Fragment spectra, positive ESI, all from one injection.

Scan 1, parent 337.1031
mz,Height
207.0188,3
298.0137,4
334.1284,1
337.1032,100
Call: Composition C18H18NaO5+; not identified further. Another ion of the same compound would help confirm this. RT = 1.3 min

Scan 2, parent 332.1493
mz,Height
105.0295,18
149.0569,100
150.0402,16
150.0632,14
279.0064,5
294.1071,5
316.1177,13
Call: Ion formula probably C18H22NO5+. A better scan would help confirm this. Some main peaks are unassigned, so the spectrum may be mixed. RT = 1.4 min

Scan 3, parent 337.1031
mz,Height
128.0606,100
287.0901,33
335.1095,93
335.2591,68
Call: Composition C18H18NaO5+; not identified further. Another ion of the same compound would help confirm this. RT = 1.4 min

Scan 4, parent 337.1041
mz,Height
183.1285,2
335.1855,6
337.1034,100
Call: Ion formula probably C18H18NaO5+. Another ion of the same compound would help confirm this. RT = 1.5 min

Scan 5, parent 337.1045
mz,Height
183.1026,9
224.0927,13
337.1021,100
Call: Composition C18H18NaO5+; not identified further. Another ion of the same compound would help confirm this. RT = 1.5 min

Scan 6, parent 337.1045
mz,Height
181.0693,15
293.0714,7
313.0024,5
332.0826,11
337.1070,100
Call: Ion formula probably C18H18NaO5+. Another ion of the same compound would help confirm this. RT = 1.6 min

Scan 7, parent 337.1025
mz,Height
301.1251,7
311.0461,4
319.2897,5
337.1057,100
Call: Ion formula probably C18H18NaO5+. Another ion of the same compound would help confirm this. RT = 1.6 min

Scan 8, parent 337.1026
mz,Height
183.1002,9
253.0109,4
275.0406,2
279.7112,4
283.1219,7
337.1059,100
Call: Composition C18H18NaO5+; not identified further. Another ion of the same compound would help confirm this. RT = 1.6 min

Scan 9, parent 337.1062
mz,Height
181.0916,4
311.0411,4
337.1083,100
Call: Ion formula probably C20H17O5+. A better scan would help confirm this. RT = 1.7 min

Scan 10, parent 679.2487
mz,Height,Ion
163.0817,8,C4H11N4O3+
315.1157,4,
317.9137,5,
337.0937,33,
338.0982,8,
345.1906,4,
364.9651,5,
365.1353,100,
366.0874,8,
366.1152,15,
366.1453,23,
367.1558,5,
Call: Ion formula probably C35H35N8O5S+. A better scan would help confirm this. (p = 0.67). RT = 1.7 min.
Structure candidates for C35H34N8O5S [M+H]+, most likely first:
[C-]#[N+]C(=Cc1cc2c(s1)-c1ccc(N(C)CCOC(=O)NCc3ccc(COc4nc(N)nc5nc[nH]c45)cc3)cc1C2(C)C)C(=O)OC: 0.19
COC(=O)C(C#N)=Cc1cc2c(s1)-c1ccc(N(C)CCOC(=O)NCc3ccc(COc4nc(N)nc5nc[nH]c45)cc3)cc1C2(C)C: 0.09
none of these: 0.72

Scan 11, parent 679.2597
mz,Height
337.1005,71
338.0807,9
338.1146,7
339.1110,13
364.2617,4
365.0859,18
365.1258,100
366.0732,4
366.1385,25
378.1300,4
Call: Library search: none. Tentative formulas, best first: C33H43O15+ (92% of fragment height). RT = 1.7 min

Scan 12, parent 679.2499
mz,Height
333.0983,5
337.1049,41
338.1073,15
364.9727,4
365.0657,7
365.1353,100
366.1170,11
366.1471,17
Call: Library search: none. Tentative formulas, best first: C33H44O13P+ (98% of fragment height). RT = 1.8 min

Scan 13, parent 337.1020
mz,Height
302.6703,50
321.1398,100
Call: Ion formula probably C20H17O5+. A better scan would help confirm this. RT = 1.9 min

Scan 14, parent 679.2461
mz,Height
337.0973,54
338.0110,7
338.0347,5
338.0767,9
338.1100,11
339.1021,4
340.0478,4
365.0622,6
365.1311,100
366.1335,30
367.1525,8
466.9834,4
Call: Ion formula probably C35H35N8O5S+. A better scan would help confirm this. (p = 0.62). RT = 1.9 min.
Structure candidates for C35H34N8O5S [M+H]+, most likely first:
[C-]#[N+]C(=Cc1cc2c(s1)-c1ccc(N(C)CCOC(=O)NCc3ccc(COc4nc(N)nc5nc[nH]c45)cc3)cc1C2(C)C)C(=O)OC: 0.19
COC(=O)C(C#N)=Cc1cc2c(s1)-c1ccc(N(C)CCOC(=O)NCc3ccc(COc4nc(N)nc5nc[nH]c45)cc3)cc1C2(C)C: 0.06
none of these: 0.75

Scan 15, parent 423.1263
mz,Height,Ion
123.1583,8,
161.0562,8,
165.0532,12,C9H9O3+
166.0654,8,
180.9710,10,
223.0960,27,C12H15O4+
225.1082,7,
291.0855,100,C15H15O6+
292.0759,39,
293.0695,6,
365.1498,12,
Call: Ion formula probably C20H23O10+. (p = 0.55). RT = 1.9 min.
Structure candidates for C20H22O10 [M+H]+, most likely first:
Oc1ccc(C2Oc3cc(OC4OCC(O)C(O)C4O)cc(O)c3CC2O)cc1O: 0.11
none of these: 0.89

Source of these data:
Organism: Homo sapiens
Mass spectrometer: maXis
Sample metadata: method: reverse phase C18, positive ESI, maXis II; extract: 80% methanol; treatment: decomposition of donor body outdoors; clinical group: deceased; material: skin swab
Dataset: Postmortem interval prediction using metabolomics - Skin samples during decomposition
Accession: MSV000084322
